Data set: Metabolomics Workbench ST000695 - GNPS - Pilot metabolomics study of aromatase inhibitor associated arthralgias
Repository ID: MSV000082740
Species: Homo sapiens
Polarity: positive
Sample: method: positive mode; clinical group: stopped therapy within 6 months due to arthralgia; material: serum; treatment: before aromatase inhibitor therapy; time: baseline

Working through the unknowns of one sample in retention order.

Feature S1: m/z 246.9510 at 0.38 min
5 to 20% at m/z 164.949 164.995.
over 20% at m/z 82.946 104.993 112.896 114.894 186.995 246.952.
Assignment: Reads as inorganic or metal-containing ion. (p = 0.80)

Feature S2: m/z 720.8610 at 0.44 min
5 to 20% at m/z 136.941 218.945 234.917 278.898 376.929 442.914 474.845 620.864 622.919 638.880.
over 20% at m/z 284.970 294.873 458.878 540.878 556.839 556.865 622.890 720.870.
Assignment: Losses from the precursor: H3PO4 to 622.890.

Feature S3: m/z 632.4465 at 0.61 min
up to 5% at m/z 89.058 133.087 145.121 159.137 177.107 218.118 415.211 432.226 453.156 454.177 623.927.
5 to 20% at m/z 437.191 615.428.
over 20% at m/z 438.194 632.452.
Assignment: Losses from the precursor: NH3 to 615.428. Small ions: 133.087 C6H13O3+.

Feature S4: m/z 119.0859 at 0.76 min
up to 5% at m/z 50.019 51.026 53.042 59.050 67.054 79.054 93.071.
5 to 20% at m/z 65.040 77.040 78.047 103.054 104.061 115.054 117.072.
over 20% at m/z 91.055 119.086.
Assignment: Losses from the precursor: C2H4 to 91.055, C3H6 to 77.040. Small ions: 103.054 C8H7+, 91.055 C7H7+, 79.054 C6H7+, 77.040 C6H5+. Commonly read as 91.055 (benzyl or tropylium), though other structures fit.

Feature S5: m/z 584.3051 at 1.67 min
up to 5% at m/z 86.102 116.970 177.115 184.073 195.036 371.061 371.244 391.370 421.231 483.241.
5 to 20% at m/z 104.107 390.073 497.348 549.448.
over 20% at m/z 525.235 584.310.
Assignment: Losses from the precursor: C3H9N to 525.235. Small ions: 104.107 C5H14NO+. Commonly read as 104.107 (choline), though other structures fit.

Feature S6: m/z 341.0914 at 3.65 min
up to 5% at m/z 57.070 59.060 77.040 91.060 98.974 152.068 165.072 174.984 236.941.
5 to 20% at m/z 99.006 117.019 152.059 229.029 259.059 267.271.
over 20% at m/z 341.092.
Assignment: Small ions: 117.019 C4H5O4+, 59.060 C2H7N2+, 57.070 C4H9+.

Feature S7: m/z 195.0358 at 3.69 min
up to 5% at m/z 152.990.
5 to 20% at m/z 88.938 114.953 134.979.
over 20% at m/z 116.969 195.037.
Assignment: Reads as inorganic or metal-containing ion. (p = 0.80)

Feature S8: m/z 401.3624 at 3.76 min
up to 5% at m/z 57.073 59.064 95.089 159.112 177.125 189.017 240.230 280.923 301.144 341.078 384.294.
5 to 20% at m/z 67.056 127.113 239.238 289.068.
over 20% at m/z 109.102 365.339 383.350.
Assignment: Small ions: 127.113 C8H15O+, 109.102 C8H13+.

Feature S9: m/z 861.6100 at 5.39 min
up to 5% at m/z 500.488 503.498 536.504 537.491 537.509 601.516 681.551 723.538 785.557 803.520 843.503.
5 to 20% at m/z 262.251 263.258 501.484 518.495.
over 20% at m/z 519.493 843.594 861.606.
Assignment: Tentative composition C46H86NO13+. What was isolated is the M+1 isotope of that ion.

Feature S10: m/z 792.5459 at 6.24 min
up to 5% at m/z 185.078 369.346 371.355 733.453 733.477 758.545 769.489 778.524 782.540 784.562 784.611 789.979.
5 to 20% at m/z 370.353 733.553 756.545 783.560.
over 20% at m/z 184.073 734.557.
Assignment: Tentative composition C45H79NO8P+.

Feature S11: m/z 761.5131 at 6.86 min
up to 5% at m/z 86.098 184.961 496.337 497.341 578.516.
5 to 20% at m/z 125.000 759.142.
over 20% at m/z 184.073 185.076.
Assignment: Probably SM 38:8;O3, C43H73N2O7P, as [M+H]+. (p = 0.74).
Peaks: 184.073 = C5H15NO4P+; 125.000 = C2H6O4P+

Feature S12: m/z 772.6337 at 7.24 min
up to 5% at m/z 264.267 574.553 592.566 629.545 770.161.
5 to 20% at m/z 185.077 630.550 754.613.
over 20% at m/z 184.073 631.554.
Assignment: Tentative composition C44H88N2O6P+. What was isolated is the M+1 isotope of that ion. (p = 0.52)

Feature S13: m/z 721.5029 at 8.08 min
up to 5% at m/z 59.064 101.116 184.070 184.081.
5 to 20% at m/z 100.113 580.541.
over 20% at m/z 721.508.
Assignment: Tentative composition C44H70N2O4P+. This ion alone may not settle the call.

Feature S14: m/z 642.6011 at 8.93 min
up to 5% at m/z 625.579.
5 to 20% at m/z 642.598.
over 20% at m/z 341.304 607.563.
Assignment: Ion formula C39H80NO5+; adduct and structure open. This scan alone may not settle the call.

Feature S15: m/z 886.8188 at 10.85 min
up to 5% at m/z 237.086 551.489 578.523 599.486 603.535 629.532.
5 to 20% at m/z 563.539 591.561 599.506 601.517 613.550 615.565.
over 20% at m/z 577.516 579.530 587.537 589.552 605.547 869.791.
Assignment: Tentative composition C57H108NO5+. This ion alone may not settle the call.

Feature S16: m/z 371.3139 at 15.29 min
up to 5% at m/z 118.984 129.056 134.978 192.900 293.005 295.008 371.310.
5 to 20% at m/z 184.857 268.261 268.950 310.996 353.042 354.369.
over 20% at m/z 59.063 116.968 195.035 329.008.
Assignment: Tentative composition C22H43O4+. The call may need more than this one scan. Some main peaks are unassigned, so the spectrum may be mixed.
